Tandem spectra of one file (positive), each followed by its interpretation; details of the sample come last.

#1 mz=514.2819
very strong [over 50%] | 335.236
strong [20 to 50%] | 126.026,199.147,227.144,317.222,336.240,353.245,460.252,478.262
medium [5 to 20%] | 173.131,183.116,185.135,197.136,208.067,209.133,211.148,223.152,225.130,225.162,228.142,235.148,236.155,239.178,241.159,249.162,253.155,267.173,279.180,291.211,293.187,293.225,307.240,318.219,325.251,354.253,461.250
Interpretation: Tentatively 7-oxo-taurodeoxycholate, CC(CCC(=O)NCCS(=O)(=O)O)C1CCC2C3C(=O)CC4CC(O)CCC4(C)C3CC(O)C12C (C26H43NO7S, [M+H]+). Likely class: Steroids and steroid derivatives. Retention 4.0 min.
Chance of each structure for C26H43NO7S [M+H]+: 7-oxo-taurodeoxycholate, CC(CCC(=O)NCCS(=O)(=O)O)C1CCC2C3C(=O)CC4CC(O)CCC4(C)C3CC(O)C12C: 69% | not listed: 31%
Annotated peaks: 173.131 C13H17+ | 183.116 C14H15+ | 185.135 C11H21S+ | 197.136 C12H21S+ | 199.147 C15H19+ | 209.133 C16H17+ | 211.148 C16H19+ | 223.152 C14H23S+ | 225.130 C13H21OS+ | 225.162 C17H21+ | 227.144 C16H19O+ | 228.142 C12H22NOS+ | 235.148 C18H19+ | 239.178 C18H23+ | 241.159 C17H21O+ | 249.162 C19H21+ | 267.173 C19H23O+ | 279.180 C13H27O6+ | 307.240 C23H31+ | 325.251 C23H33O+ | 335.236 C24H31O+ | 353.245 C24H33O2+ | 460.252 C26H38NO4S+ (3 H2O lost) | 478.262 C26H40NO5S+ (2 H2O lost)

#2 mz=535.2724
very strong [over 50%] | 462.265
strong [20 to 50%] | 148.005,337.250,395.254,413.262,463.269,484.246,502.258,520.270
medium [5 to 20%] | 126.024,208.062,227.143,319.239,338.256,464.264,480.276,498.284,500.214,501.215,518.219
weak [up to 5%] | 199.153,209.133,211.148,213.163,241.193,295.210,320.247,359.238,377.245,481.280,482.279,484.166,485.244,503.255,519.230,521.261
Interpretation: Best ion formula, uncertain: C27H44NaO7S+. This ion alone may not settle the call. Retention 4.3 min.
Annotated peaks: 395.254 C24H36NaO3+

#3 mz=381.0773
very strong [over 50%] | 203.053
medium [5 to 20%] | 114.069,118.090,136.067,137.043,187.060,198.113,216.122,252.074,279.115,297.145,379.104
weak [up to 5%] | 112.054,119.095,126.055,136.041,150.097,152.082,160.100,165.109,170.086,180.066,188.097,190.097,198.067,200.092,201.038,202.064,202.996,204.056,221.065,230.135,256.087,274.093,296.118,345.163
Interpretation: Best ion formula, uncertain: C12H22KO11+. This ion alone may not settle the call. Retention 0.3 min.

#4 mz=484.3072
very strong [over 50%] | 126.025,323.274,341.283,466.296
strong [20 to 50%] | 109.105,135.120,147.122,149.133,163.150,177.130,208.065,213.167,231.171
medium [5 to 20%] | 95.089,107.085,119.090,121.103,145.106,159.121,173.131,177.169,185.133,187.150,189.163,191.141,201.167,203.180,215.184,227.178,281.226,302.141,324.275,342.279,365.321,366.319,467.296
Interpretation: Tentatively Taurolithocholic acid, CC(CCC(=O)NCCS(=O)(=O)O)C1CCC2C3CCC4CC(O)CCC4(C)C3CCC12C (C26H45NO5S, [M+H]+). Likely class: Steroids and steroid derivatives. Retention 5.3 min.
Chance of each structure for C26H45NO5S [M+H]+: Taurolithocholic acid, CC(CCC(=O)NCCS(=O)(=O)O)C1CCC2C3CCC4CC(O)CCC4(C)C3CCC12C: 56% | CC(CCC(=O)NCCS(=O)(=O)O)C1CCC2C3CCC4CC(O)CCC4(C)C3CC(C)C12: 4% | not listed: 40%
Annotated peaks: 107.085 C8H11+ | 149.133 C11H17+ | 159.121 C9H19S+ | 173.131 C13H17+ | 177.130 C9H21OS+ | 185.133 C14H17+ | 187.150 C11H23S+ | 189.163 C14H21+ | 201.167 C12H25S+ | 203.180 C15H23+ | 208.065 C7H14NO4S+ | 213.167 C13H25S+ | 215.184 C13H27S+ | 227.178 C17H23+ | 302.141 C14H24NO4S+ | 341.283 C24H37O+ | 342.279 C23H36NO+ | 365.321 C24H45S+ | 366.319 C23H44NS+ | 466.296 C26H44NO4S+ (H2O lost)

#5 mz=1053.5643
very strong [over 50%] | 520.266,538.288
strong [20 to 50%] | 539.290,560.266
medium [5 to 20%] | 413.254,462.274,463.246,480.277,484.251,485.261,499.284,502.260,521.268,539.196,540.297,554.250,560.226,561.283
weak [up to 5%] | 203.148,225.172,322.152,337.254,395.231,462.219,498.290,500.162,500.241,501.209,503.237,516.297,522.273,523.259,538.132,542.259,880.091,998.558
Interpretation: Best ion formula, uncertain: C52H90N2NaO14S2+. Much of the strong signal is not assigned to this ion. Retention 4.4 min.

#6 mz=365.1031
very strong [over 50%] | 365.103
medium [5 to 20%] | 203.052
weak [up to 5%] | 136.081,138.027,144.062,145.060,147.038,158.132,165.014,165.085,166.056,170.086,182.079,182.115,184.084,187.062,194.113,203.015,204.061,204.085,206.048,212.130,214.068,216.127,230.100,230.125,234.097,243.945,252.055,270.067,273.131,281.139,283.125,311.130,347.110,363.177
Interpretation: Ion formula C12H22NaO11+; adduct and structure open. A better scan would help confirm this. Retention 0.3 min.

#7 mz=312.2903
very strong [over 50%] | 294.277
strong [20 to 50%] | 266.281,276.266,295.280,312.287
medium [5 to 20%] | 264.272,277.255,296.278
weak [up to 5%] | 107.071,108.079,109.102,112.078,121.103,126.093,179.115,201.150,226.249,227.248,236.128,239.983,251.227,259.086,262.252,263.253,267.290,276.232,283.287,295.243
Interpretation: Ion formula C19H38NO2+; adduct and structure open. A better scan would help confirm this. Retention 5.3 min.
Annotated peaks: 109.102 C8H13+ | 277.255 C19H33O+ (H2O + NH3 lost) | 294.277 C19H36NO+ (H2O lost) | 312.287 C19H38NO2+ (precursor)

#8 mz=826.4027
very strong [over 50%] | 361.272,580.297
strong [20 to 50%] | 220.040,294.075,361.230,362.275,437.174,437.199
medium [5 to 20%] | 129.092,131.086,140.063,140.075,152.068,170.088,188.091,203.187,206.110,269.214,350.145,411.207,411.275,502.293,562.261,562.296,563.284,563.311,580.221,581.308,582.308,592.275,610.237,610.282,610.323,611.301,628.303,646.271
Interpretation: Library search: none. No confident formula. Small ions: 131.086 C10H11+, 129.092 C7H13O2+. Retention 5.5 min.

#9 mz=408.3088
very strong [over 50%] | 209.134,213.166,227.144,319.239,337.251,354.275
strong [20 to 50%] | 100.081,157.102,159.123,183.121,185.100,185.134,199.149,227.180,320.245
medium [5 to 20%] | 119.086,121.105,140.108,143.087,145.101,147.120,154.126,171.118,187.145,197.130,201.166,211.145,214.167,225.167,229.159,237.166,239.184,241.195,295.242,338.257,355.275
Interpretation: Best ion formula, uncertain: C24H42NO4+. A better scan would help confirm this. Much of the strong signal is not assigned to this ion. Retention 4.6 min.

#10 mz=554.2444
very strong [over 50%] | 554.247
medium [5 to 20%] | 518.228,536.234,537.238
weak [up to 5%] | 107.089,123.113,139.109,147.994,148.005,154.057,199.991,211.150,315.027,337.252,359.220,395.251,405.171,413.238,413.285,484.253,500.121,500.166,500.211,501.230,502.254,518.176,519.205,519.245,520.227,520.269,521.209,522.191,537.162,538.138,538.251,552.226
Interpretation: Best ion formula, uncertain: C29H36N3O8+. A better scan would help confirm this. Retention 4.4 min.

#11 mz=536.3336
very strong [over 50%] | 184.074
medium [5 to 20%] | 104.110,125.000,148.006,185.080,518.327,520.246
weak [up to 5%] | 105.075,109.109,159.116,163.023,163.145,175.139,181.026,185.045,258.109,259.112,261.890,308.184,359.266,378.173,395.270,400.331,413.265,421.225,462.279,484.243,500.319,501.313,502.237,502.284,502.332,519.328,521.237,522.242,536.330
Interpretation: Likely formula C26H50NO8P ([M+H]+, ion C26H51NO8P+). Likely class: Glycerophospholipids. Retention 4.9 min.
Annotated peaks: 125.000 C2H6O4P+ | 518.327 C26H49NO7P+ (H2O lost) | 536.330 C26H51NO8P+ (precursor)

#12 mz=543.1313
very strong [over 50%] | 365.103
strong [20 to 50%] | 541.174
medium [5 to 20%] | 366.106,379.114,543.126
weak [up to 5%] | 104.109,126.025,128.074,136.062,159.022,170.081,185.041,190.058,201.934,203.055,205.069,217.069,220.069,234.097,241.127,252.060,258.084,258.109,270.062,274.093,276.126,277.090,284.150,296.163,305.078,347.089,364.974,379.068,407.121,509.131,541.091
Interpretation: Best ion formula, uncertain: C18H32KO16+. This ion alone may not settle the call. Retention 0.3 min.

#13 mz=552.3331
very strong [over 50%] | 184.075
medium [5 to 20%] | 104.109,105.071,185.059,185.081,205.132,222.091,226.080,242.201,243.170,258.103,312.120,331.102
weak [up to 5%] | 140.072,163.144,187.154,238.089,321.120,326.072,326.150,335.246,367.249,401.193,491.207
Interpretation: Likely formula C26H50NO9P ([M+H]+, ion C26H51NO9P+). Likely class: Glycerophospholipids. A better scan would help confirm this. Retention 5.1 min.
Annotated peaks: 105.071 C8H9+ | 140.072 C7H10NO2+ | 184.075 C12H10NO+ | 312.120 C11H23NO7P+ | 367.249 C21H35O5+ | 401.193 C16H34O9P+

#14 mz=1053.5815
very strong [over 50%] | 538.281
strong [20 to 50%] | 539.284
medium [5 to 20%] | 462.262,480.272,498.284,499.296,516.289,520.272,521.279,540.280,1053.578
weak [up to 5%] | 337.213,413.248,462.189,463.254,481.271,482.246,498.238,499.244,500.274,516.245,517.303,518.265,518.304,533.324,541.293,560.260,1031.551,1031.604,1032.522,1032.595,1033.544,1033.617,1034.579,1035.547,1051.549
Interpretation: Ion formula C52H90N2NaO14S2+; adduct and structure open. Much of the strong signal is not assigned to this ion. Retention 4.3 min.

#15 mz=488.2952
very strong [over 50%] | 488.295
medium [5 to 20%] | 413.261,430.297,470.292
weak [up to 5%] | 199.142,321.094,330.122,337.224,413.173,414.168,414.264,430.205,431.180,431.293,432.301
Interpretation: Ion formula C26H43NNaO6+; adduct and structure open. A better scan would help confirm this. Retention 4.6 min.

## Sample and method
Source given for the study: animalia
Instrument: maXis
Preparation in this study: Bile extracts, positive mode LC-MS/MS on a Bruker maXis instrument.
Method: positive mode LC-MS/MS, maXis
Material: bile
Dataset: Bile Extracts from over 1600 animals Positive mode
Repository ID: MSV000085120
